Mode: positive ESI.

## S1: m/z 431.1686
major (40-100%):
175.0384 [C10H7O3+], 177.0540 [C10H9O3+], 221.0437 [C11H9O5+]
moderate (10-40%):
149.0593 [C9H9O2+], 193.0490 [C10H9O4+], 203.0333 [C11H7O4+]
minor (0-10%):
55.0180, 85.0645 [C5H9O+], 91.0539 [C7H7+], 109.0645, 121.0644 [C8H9O+], 133.0644, 135.0437, 137.0594 [C8H9O2+], 147.0436, 147.1163, 176.0419, 178.0575, 191.0333, 209.0439, 214.1067, 222.0471, 253.1942, 269.1891 [C19H25O+ (loss of C4H2O7)], 270.1925, 271.2048, 412.2865, 413.3008
Result: C23H27O8+; most likely C23H26O8 as [M+H]+. No structure assigned. Retention time: 316 s.

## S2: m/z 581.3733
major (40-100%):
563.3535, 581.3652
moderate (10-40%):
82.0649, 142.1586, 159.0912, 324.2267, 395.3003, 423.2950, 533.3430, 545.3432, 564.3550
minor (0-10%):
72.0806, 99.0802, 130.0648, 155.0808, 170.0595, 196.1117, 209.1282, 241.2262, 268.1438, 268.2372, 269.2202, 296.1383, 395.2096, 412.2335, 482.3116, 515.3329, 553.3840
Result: Tentative composition C29H50N5O7+. The selected precursor is its M+1 isotope peak. Retention time: 317 s.

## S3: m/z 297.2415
major (40-100%):
81.0696 [C6H9+], 95.0852 [C7H11+]
moderate (10-40%):
67.0541 [C5H7+], 69.0697 [C5H9+], 71.0854 [C5H11+], 99.0802 [C6H11O+ (loss of C12H22O2)], 107.0852 [C8H11+ (loss of C10H22O3)], 109.1009 [C8H13+ (loss of C10H20O3)], 113.0957 [C7H13O+ (loss of C11H20O2)], 121.1008, 123.1164 [C9H15+ (loss of C9H18O3)], 135.1165 [C10H15+ (loss of C8H18O3)], 279.2311 [C18H31O2+ (loss of H2O)]
minor (0-10%):
55.0543 [C4H7+], 57.0700 [C4H9+], 71.0489 [C4H7O+], 83.0852 [C6H11+], 85.0644 [C5H9O+], 93.0696 [C7H9+], 97.1010 [C7H13+], 133.0645 [C9H9O+ (loss of C9H24O2)], 133.1008 [C10H13+ (loss of C8H20O3)], 137.1322 [C10H17+ (loss of C8H16O3)], 147.1165 [C11H15+ (loss of C7H18O3)], 149.1320 [C11H17+ (loss of C7H16O3)], 159.1160 [C12H15+ (loss of C6H18O3)], 256.2628, 261.2206 [C18H29O+ (loss of 2 H2O)]
Result: Tentatively the lipid FA 18:1;O2 (C18H34O4, [M+H-H2O]+). Retention time: 317 s.

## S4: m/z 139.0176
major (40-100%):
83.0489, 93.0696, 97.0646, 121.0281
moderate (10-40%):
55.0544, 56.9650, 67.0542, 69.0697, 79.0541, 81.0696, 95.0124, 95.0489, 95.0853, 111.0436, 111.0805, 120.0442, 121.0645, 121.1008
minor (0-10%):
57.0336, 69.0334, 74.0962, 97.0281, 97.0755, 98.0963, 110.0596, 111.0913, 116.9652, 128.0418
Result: Likely calcium adduct ion: CaC4H7N2O+. This scan alone may not settle the call. Retention time: 319 s.

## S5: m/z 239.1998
major (40-100%):
81.0696 [C6H9+ (loss of C9H18O2)], 198.1119
moderate (10-40%):
69.0697 [C5H9+ (loss of C10H18O2)], 71.0854 [C5H11+ (loss of C10H16O2)], 95.0852 [C7H11+ (loss of C8H16O2)], 99.0801 [C6H11O+ (loss of C9H16O)], 109.1009 [C8H13+ (loss of C7H14O2)], 123.1164 [C9H15+ (loss of C6H12O2)], 147.1163, 203.1789 [C15H23+ (loss of 2 H2O)], 221.1893 [C15H25O+ (loss of H2O)], 239.1999 [C15H27O2+ (precursor)]
minor (0-10%):
57.0700 [C4H9+ (loss of C11H18O2)], 93.0696 [C7H9+ (loss of C8H18O2)], 105.0695 [C8H9+ (loss of C7H18O2)], 107.0852 [C8H11+ (loss of C7H16O2)], 111.0801 [C7H11O+ (loss of C8H16O)], 111.1164 [C8H15+ (loss of C7H12O2)], 119.0851 [C9H11+ (loss of C6H16O2)], 121.1008, 125.0229, 127.0750 [C7H11O2+ (loss of C8H16)], 153.0905 [C9H13O2+ (loss of C6H14)], 161.1320 [C12H17+ (loss of C3H10O2)], 163.1477 [C12H19+ (loss of C3H8O2)], 165.1270 [C11H17O+ (loss of C4H10O)], 181.0853, 199.1153
Result: C15H27O2+; most likely C15H26O2 as [M+H]+. No structure assigned. Retention time: 320 s.

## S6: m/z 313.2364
major (40-100%):
67.0542 [C5H7+], 81.0697 [C6H9+], 93.0696 [C7H9+], 95.0853 [C7H11+], 107.0853 [C8H11+], 109.1009 [C8H13+], 121.1008, 135.1164 [C10H15+ (loss of C8H18O4)], 277.2158 [C18H29O2+ (loss of 2 H2O)], 294.1918
moderate (10-40%):
69.0698 [C5H9+], 79.0541 [C6H7+], 85.0645 [C5H9O+], 91.0540 [C7H7+], 97.1010 [C7H13+], 99.0801 [C6H11O+], 105.0695 [C8H9+], 113.0957 [C7H13O+], 119.0852 [C9H11+ (loss of C9H22O4)], 123.1164 [C9H15+ (loss of C9H18O4)], 133.1010 [C10H13+ (loss of C8H20O4)], 147.1163 [C11H15+ (loss of C7H18O4)], 149.1320 [C11H17+ (loss of C7H16O4)], 161.1320 [C12H17+ (loss of C6H16O4)], 217.1945 [C16H25+ (loss of C2H8O4)], 259.2044 [C18H27O+ (loss of 3 H2O)], 295.1969, 295.2259 [C18H31O3+ (loss of H2O)]
Result: Ion formula C18H33O4+; adduct and structure open. Retention time: 320 s.

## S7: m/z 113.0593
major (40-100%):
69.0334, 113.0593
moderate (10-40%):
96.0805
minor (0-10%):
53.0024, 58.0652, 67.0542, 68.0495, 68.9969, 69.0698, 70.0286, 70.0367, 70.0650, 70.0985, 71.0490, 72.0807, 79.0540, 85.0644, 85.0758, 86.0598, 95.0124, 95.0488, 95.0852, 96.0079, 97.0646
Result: Fragments with one fitting formula: 79.0540 C6H7+, 69.0698 C5H9+, 69.0334 C4H5O+. Retention time: 320 s.

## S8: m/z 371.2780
major (40-100%):
67.0542 [C5H7+], 71.0854 [C5H11+], 81.0696 [C6H9+], 95.0852 [C7H11+], 113.0957 [C7H13O+], 279.2309 [C18H31O2+ (loss of C3H8O3)]
moderate (10-40%):
55.0544 [C4H7+], 57.0336 [C3H5O+], 69.0697 [C5H9+], 83.0852 [C6H11+], 85.1009 [C6H13+], 93.0696 [C7H9+], 97.1009 [C7H13+], 99.0801 [C6H11O+], 105.0696 [C8H9+], 107.0852 [C8H11+], 109.1009 [C8H13+], 119.0852 [C9H11+], 121.1008, 123.1164 [C9H15+], 133.1008 [C10H13+], 135.1164 [C10H15+], 138.0545, 147.0647 [C6H11O4+], 147.1163 [C11H15+], 161.1319 [C12H17+], 353.2671 [C21H37O4+ (loss of H2O)], 371.2776 [C21H39O5+ (precursor)]
Result: C21H39O5+; most likely C21H38O5 as [M+H]+. No structure assigned. Retention time: 321 s.

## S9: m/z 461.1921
major (40-100%):
461.1918 [C26H30NaO6+ (precursor)]
moderate (10-40%):
287.1996 [C19H27O2+ (loss of C7H3NaO4)], 299.0880 [C15H16NaO5+ (loss of C11H14O)], 443.2761
minor (0-10%):
81.0696 [C6H9+], 85.0646 [C5H9O+], 93.0698 [C7H9+], 95.0852 [C7H11+], 99.0437 [C5H7O2+], 101.0595 [C5H9O2+], 107.0852 [C8H11+], 109.1010 [C8H13+], 113.0593 [C6H9O2+], 119.0852 [C9H11+], 121.1009, 127.0386 [C6H7O3+], 145.1009 [C11H13+], 173.1318 [C13H17+], 251.1785 [C19H23+], 269.1893 [C19H25O+ (loss of C7H5NaO5)], 283.1685 [C19H23O2+ (loss of C7H7NaO4)], 285.1835 [C19H25O2+ (loss of C7H5NaO4)], 300.0907, 301.1780, 317.2459, 407.2544, 425.2644, 444.2782
Result: C26H30NaO6+; most likely C26H30O6 as [M+Na]+. No structure assigned. Another ion of the same compound would help confirm this. Retention time: 321 s.

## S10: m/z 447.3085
major (40-100%):
392.0649
moderate (10-40%):
85.0645 [C5H9O+], 105.0696 [C8H9+], 107.0852 [C8H11+], 121.1008, 125.0957 [C8H13O+], 135.1163 [C10H15+], 147.1163 [C11H15+], 269.1891 [C19H25O+ (loss of C8H18O4)], 287.1995 [C19H27O2+ (loss of C8H16O3)], 336.0029, 345.0151, 411.2877 [C27H39O3+ (loss of 2 H2O)], 429.2975 [C27H41O4+ (loss of H2O)], 447.3090 [C27H43O5+ (precursor)]
minor (0-10%):
81.0696 [C6H9+], 93.0696 [C7H9+], 95.0853 [C7H11+], 109.1009 [C8H13+], 111.0800 [C7H11O+], 113.0594 [C6H9O2+], 119.0852 [C9H11+], 133.1006 [C10H13+], 145.1007 [C11H13+], 159.1160 [C12H15+], 161.1319 [C12H17+], 188.1423, 189.1454
Result: Tentative composition C27H43O5+. Retention time: 322 s.

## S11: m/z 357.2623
major (40-100%):
62.0601, 67.0542 [C5H7+], 69.0697 [C5H9+], 81.0696 [C6H9+], 83.0852 [C6H11+], 95.0853 [C7H11+], 97.1010 [C7H13+], 109.1009 [C8H13+], 121.1007
moderate (10-40%):
55.0544 [C4H7+], 93.0696 [C7H9+], 105.0695 [C8H9+], 107.0853 [C8H11+], 111.1165 [C8H15+], 119.0852 [C9H11+], 123.1163 [C9H15+], 133.1007 [C10H13+], 135.1163 [C10H15+], 137.1320 [C10H17+], 145.1006 [C11H13+], 147.1164 [C11H15+], 149.1320 [C11H17+], 161.1321 [C12H17+ (loss of C8H20O5)], 217.1940, 255.2313 [C16H31O2+ (loss of C4H6O3)], 257.2263 [C19H29+ (loss of CH8O5)], 303.2310 [C20H31O2+ (loss of 3 H2O)], 320.2578
Result: C20H37O5+; most likely C20H36O5 as [M+H]+. No structure assigned. Retention time: 322 s.

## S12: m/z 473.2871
major (40-100%):
121.1008, 159.1163 [C12H15+], 163.1112 [C11H15O+]
moderate (10-40%):
69.0698 [C5H9+], 81.0697 [C6H9+], 93.0696 [C7H9+], 95.0852 [C7H11+], 107.0852 [C8H11+], 109.1009 [C8H13+], 119.0852 [C9H11+], 125.0958 [C8H13O+], 127.1114 [C8H15O+], 133.1008 [C10H13+], 135.1165 [C10H15+], 145.1007 [C11H13+], 147.1164 [C11H15+], 155.1063 [C9H15O2+], 157.1007 [C12H13+], 191.0696 [C11H11O3+], 203.1061 [C13H15O2+], 209.0800 [C11H13O4+], 251.0904 [C13H15O5+], 253.1943 [C19H25+], 271.2046 [C19H27O+], 275.0905 [C15H15O5+ (loss of C13H26O)], 319.0801, 395.2931 [C27H39O2+ (loss of CH2O4)], 437.2671 [C28H37O4+ (loss of 2 H2O)]
Result: Tentative composition C28H41O6+. This scan alone may not settle the call. Retention time: 323 s.

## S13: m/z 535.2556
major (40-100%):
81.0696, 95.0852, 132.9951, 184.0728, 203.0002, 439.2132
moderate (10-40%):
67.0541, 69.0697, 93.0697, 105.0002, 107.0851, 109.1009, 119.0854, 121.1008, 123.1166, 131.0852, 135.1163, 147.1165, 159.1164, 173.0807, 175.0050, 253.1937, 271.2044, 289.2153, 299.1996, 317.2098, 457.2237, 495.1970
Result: Fragments with one fitting formula: 173.0807 C8H13O4+, 159.1164 C12H15+, 147.1165 C11H15+, 135.1163 C10H15+, 131.0852 C10H11+, 123.1166 C9H15+, 119.0854 C9H11+, 109.1009 C8H13+, 107.0851 C8H11+, 95.0852 C7H11+, 93.0697 C7H9+, 81.0696 C6H9+, 69.0697 C5H9+, 67.0541 C5H7+. Ranked ion formulas (unconfirmed): C27H40N2O7P+ (90% of fragment height). Retention time: 323 s.

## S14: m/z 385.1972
major (40-100%):
245.1504 [C14H22NaO2+ (loss of C7H8O3)], 385.1971 [C21H30NaO5+ (precursor)]
moderate (10-40%):
163.0360 [C7H8NaO3+]
minor (0-10%):
81.0697, 95.0851, 109.1010, 164.0397, 246.1539, 307.1658, 353.1712, 367.2624
Result: C21H30NaO5+; most likely C21H30O5 as [M+Na]+. No structure assigned. Retention time: 324 s.
Structure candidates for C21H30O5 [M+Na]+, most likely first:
  Talarolutin A, CC1CC(=O)C2=C(O1)OC1(C)CCC3C(C)(C)C(O)CC(=O)C3(C)C1C2: 6%
  CC1CC(=O)C2=C(O1)OC1(C)CCC3(O)C(C)(C)CCC(=O)C3(C)C1C2: 4%
  other: 90%

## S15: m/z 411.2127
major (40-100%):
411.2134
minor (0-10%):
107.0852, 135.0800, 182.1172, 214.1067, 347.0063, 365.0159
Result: Ion formula C23H32NaO5+; adduct and structure open. This scan alone may not settle the call. Retention time: 325 s.

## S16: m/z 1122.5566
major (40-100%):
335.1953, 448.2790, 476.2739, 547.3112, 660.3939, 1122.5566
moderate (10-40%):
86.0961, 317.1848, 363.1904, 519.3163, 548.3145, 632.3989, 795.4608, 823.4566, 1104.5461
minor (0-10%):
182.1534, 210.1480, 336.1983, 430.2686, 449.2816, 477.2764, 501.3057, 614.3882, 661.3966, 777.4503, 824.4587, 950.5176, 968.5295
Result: Mass differences fit H2O to 1104.5461. Fragments with one fitting formula: 86.0961 C5H12N+. Retention time: 326 s.

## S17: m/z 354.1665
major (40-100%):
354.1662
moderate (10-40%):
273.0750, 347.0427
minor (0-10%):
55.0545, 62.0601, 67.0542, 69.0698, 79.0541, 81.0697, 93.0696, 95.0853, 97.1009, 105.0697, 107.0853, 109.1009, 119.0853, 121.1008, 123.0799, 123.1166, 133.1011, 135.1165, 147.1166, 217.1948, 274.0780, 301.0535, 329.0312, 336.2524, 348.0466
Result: Tentative composition C19H25NNaO4+. Retention time: 326 s.

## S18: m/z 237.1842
major (40-100%):
183.0304, 201.1632 [C15H21+ (loss of 2 H2O)], 219.1738 [C15H23O+ (loss of H2O)], 237.1841 [C15H25O2+ (precursor)]
moderate (10-40%):
81.0697 [C6H9+ (loss of C9H16O2)], 95.0853 [C7H11+ (loss of C8H14O2)], 107.0853 [C8H11+ (loss of C7H14O2)], 109.1009 [C8H13+ (loss of C7H12O2)], 121.1008, 135.1165 [C10H15+ (loss of C5H10O2)], 145.1008, 159.1163 [C12H15+ (loss of C3H10O2)], 161.1320 [C12H17+ (loss of C3H8O2)], 174.0249, 191.1790 [C14H23+ (loss of CH2O2)], 192.0356, 196.0964, 197.0803, 206.0462
minor (0-10%):
69.0698 [C5H9+ (loss of C10H16O2)], 93.0697 [C7H9+ (loss of C8H16O2)], 105.0696 [C8H9+ (loss of C7H16O2)], 119.0852 [C9H11+ (loss of C6H14O2)], 133.1009 [C10H13+ (loss of C5H12O2)], 137.0593 [C8H9O2+ (loss of C7H16)], 147.1162 [C11H15+ (loss of C4H10O2)], 153.0543, 163.1114 [C11H15O+ (loss of C4H10O)]
Result: Ion formula C15H25O2+; adduct and structure open. Retention time: 326 s.

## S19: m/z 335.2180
major (40-100%):
335.2186 [C18H32NaO4+ (precursor)]
minor (0-10%):
69.0698 [C5H9+], 70.0336, 81.0698 [C6H9+], 93.0697 [C7H9+], 95.0852 [C7H11+], 105.0696 [C8H9+], 107.0851 [C8H11+], 109.1011 [C8H13+], 113.0706, 119.0851 [C9H11+], 121.1008, 135.1164 [C10H15+], 141.0652, 145.1007 [C11H13+ (loss of C7H19NaO4)], 149.1324 [C11H17+ (loss of C7H15NaO4)], 159.1165 [C12H15+ (loss of C6H17NaO4)], 163.1113 [C11H15O+ (loss of C7H17NaO3)], 165.1268 [C11H17O+ (loss of C7H15NaO3)], 229.9586, 257.0800, 271.0469, 272.0809, 273.0741, 289.0550, 289.1909, 294.0652, 317.2089 [C18H30NaO3+ (loss of H2O)]
Result: C18H32NaO4+; most likely C18H32O4 as [M+Na]+. No structure assigned. This scan alone may not settle the call. Retention time: 327 s.

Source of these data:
Source: Alternaria
Instrument: Q Exactive
Preparation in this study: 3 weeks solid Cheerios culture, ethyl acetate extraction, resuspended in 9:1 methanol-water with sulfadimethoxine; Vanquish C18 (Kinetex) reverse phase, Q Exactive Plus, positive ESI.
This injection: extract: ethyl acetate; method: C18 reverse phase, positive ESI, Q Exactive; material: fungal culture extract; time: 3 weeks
Project: Chemical and Genetic Fungal Diversity
MassIVE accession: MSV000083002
